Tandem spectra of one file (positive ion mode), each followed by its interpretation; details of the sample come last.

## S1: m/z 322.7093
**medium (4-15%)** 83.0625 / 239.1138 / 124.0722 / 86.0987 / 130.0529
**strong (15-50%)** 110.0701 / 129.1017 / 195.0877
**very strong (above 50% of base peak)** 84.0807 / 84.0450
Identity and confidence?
Low-mass fragments fit 84.0807 C5H10N+, 84.0450 C4H6NO+. Possible markers: 84.0807 (lysine or pipecolate immonium), 84.0450 (glutamate or glutamine fragment). No formula scored well. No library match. It comes off at 2.2 min.

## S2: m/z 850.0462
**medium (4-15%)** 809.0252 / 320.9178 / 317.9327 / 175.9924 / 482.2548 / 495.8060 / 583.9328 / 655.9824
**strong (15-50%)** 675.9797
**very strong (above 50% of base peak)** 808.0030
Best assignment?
Precursor loses C3H6 to 808.0030. No formula scored well. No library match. It comes off at 1.4 min.

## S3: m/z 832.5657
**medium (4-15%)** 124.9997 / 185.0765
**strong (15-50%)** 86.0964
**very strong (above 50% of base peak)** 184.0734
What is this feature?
Tentative composition C44H83NO11P+. Confidence 0.72. It comes off at 3.7 min.
Assigned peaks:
- 86.0964 = C5H12N+

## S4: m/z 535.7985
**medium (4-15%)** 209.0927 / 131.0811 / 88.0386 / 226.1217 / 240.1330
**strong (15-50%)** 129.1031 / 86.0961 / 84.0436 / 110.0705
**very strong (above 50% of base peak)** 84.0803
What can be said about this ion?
Low-mass fragments fit 129.1031 C6H13N2O+, 88.0386 C3H6NO2+, 86.0961 C5H12N+, 84.0803 C5H10N+. Possible markers: 84.0803 (lysine or pipecolate immonium). No formula scored well. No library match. It comes off at 2.2 min.

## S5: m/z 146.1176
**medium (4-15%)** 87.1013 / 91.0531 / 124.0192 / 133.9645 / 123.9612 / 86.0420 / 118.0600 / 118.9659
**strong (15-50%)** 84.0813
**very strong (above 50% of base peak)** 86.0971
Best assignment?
Composition C7H16NO2+; not identified further. This scan alone may not settle the call. Confidence 0.95. It comes off at 2.2 min.
Assigned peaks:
- 84.0813 = C5H10N+ loss of C2H6O2
- 86.0971 = C5H12N+ loss of C2H4O2

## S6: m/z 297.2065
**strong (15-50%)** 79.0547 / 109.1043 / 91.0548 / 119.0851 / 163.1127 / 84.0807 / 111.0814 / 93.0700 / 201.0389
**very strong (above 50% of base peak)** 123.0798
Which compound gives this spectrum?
Low-mass fragments fit 163.1127 C11H15O+, 119.0851 C9H11+, 111.0814 C7H11O+, 93.0700 C7H9+, 91.0548 C7H7+, 84.0807 C5H10N+, 79.0547 C6H7+. Possible markers: 91.0548 (benzyl or tropylium), 84.0807 (lysine or pipecolate immonium). No formula scored well. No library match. It comes off at 2.6 min.

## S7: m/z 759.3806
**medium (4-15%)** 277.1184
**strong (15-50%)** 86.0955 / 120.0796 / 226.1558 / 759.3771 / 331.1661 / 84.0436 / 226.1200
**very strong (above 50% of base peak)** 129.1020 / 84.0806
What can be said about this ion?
Low-mass fragments fit 86.0955 C5H12N+, 84.0806 C5H10N+. Possible markers: 84.0806 (lysine or pipecolate immonium). No formula scored well. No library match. It comes off at 2.3 min.

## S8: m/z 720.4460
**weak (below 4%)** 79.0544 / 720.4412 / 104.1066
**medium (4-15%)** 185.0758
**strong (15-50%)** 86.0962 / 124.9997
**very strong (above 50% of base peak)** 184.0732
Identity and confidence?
Probably PC 28:3;O3, C36H66NO11P, as [M+H]+. Confidence 0.74. It comes off at 3.4 min.
Assigned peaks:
- 86.0962 = C5H12N+
- 720.4412 = C36H67NO11P+ (precursor)

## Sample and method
Organism: Mus musculus
Acquired on: maXis
Run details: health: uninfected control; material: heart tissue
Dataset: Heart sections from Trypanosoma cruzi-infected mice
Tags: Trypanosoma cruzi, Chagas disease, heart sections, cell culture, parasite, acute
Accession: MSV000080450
